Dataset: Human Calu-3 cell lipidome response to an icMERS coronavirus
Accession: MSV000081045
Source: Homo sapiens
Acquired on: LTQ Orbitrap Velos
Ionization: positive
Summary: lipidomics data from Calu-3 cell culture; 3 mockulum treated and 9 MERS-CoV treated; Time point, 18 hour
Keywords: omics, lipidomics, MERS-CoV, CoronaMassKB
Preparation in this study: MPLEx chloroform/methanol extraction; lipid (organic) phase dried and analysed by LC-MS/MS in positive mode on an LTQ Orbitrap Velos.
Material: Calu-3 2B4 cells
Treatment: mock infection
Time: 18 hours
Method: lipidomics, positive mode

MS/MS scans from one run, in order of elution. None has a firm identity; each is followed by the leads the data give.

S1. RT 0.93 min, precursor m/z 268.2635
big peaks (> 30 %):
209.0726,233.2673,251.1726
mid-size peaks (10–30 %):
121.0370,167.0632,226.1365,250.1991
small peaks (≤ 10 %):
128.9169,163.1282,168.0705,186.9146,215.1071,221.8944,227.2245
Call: Ion formula probably C17H34NO+. This scan alone may not settle the call. Much of the strong signal is not assigned to this ion.

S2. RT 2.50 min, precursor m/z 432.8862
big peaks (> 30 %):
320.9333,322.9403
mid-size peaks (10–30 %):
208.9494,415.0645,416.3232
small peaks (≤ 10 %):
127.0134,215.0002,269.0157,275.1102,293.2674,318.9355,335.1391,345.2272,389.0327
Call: Likely inorganic or metal-containing ion. This scan alone may not settle the call. (p = 0.78)

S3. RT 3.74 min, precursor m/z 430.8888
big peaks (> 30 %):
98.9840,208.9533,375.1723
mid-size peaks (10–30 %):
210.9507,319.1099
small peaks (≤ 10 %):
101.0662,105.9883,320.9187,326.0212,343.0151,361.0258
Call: Likely inorganic or metal-containing ion. This scan alone may not settle the call. (p = 0.78)

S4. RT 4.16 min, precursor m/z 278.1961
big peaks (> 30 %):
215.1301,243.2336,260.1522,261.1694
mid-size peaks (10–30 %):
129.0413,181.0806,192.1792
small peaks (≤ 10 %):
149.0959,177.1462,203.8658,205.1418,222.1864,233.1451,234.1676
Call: Losses from the precursor: NH3 to 261.1694. No confident formula. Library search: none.

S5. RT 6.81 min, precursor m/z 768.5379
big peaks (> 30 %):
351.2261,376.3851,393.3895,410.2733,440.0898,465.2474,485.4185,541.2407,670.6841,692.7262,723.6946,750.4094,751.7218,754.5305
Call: Ion formula probably C42H70N7O6+. Another ion of the same compound would help confirm this. Much of the strong signal is not assigned to this ion.

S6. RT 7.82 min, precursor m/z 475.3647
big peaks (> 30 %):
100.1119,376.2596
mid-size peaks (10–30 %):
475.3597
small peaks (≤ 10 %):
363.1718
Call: Small ions: 100.1119 C6H14N+. Formula candidates: C27H47N4O3+ 0.43. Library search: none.

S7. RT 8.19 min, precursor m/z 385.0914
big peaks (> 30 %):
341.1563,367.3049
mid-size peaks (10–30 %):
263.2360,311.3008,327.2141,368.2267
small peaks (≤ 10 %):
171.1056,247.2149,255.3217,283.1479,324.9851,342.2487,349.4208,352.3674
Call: Ion formula probably C20H17O8+. This scan alone may not settle the call.

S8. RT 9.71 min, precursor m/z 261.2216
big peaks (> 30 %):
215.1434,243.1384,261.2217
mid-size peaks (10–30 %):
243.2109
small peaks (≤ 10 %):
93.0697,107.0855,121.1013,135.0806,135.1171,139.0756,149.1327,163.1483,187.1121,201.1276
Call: Composition C18H29O+; not identified further.
